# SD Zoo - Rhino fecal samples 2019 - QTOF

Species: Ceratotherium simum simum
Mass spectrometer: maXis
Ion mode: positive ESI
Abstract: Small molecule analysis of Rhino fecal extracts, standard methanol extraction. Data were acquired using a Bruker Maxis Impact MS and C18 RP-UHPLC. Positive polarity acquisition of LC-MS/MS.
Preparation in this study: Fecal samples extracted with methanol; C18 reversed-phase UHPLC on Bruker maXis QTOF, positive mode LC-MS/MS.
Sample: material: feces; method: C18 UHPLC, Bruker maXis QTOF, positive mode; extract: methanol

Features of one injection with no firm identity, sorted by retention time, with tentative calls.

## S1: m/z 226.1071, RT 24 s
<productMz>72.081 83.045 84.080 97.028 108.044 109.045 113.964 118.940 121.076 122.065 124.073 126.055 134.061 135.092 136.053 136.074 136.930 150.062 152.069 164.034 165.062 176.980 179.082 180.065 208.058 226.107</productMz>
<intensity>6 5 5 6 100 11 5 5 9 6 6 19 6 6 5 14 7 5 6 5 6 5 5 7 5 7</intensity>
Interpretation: Main product ions: 126.055 C6H8NO2+, 108.044 C6H6NO+. Ion C11H16NO4+, likely [M+H]+ of C11H15NO4; structure open. (p = 0.80)

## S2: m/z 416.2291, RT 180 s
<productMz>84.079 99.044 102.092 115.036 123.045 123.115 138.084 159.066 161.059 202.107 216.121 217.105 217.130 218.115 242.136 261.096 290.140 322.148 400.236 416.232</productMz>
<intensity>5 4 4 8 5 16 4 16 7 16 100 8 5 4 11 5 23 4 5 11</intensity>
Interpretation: Ion C20H34NO8+, likely [M+H]+ of C20H33NO8; structure open. A better scan would help confirm this. (p = 0.73).
Possible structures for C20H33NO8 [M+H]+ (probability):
COC(=O)CCC(=O)OCCN1C(C)(C)CC(OC(=O)CCC(=O)O)CC1(C)C (in silico) 0.10
other 0.90

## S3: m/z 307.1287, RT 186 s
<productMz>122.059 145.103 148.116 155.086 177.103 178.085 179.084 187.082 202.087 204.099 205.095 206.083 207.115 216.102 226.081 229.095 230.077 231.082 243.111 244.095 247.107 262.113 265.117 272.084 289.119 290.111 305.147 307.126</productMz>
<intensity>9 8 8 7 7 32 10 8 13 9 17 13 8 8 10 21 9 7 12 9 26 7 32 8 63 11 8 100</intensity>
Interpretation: Losses from the precursor: C2H2O to 265.117, C2H4O2 to 247.107, CH2O2 + H2O to 243.111, C5H7NO3 to 178.085. Fragment formulas: 265.117 C13H17N2O4+, 178.085 C10H12NO2+. Composition C15H19N2O5+; not identified further. (p = 0.98)

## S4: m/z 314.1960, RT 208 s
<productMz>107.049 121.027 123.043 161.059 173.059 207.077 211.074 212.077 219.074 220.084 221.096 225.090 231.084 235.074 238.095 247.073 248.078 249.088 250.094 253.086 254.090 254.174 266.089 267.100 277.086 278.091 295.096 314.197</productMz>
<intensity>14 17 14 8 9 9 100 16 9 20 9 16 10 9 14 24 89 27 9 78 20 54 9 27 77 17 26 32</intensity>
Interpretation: Losses from the precursor: C2H4O2 to 254.174. By mass alone: 107.049 C7H7O+.

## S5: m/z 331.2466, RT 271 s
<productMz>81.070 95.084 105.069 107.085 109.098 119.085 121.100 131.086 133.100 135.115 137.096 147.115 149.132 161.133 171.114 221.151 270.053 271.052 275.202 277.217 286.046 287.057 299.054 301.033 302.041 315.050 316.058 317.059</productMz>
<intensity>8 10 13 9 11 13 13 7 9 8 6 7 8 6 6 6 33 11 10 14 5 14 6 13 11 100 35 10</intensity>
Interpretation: Main product ions: 121.100 C9H13+, 119.085 C9H11+, 105.069 C8H9+. Best ion formula, uncertain: C18H35O5+. Much of the strong signal is not assigned to this ion.

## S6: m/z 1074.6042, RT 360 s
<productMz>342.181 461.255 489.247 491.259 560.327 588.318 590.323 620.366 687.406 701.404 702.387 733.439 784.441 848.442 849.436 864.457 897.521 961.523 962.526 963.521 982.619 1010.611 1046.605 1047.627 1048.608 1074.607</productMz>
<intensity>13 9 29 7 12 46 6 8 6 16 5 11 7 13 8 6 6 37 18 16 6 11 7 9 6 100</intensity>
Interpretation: Losses from the precursor: CO to 1046.605. Ion C56H84N9O10S+, likely [M+H]+ of C56H83N9O10S; structure open. Likely class: Carboxylic acids and derivatives. (p = 0.92).
Possible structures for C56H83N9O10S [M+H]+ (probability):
CCC(C)C1N=C(O)C(CC(C)C)N=C(O)C(CC[S+](C)[O-])N=C(O)C(C(C)CC)N=C(O)C(C(C)C)N=C(O)C(Cc2ccccc2)N=C(O)C(Cc2ccccc2)N=C(O)C2CCCN2C(=O)C2CCCN2C1=O 0.49
Cyclolinopeptide C, CCC(C)C1NC(=O)C(CC[S+](C)[O-])NC(=O)C(C(C)CC)NC(=O)C(C(C)C)NC(=O)C(Cc2ccccc2)NC(=O)C(Cc2ccccc2)NC(=O)C2CCCN2C(=O)C2CCCN2C(=O)C(C(C)CC)NC1=O 0.18
other 0.33

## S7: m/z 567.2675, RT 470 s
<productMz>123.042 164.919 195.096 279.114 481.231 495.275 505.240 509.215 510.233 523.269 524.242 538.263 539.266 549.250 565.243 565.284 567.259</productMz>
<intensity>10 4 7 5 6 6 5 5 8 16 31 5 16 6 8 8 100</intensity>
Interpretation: Losses from the precursor: H2O to 549.250, CO to 539.266.

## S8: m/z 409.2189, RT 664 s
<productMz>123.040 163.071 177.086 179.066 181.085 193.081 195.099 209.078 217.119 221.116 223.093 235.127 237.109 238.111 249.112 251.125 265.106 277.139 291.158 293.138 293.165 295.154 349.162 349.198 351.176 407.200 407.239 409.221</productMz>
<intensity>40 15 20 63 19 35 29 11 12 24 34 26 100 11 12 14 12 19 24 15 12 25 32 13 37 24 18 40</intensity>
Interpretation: Best ion formula, uncertain: C20H34NaO7+. This spectrum alone may not be enough to confirm it. (p = 0.52)
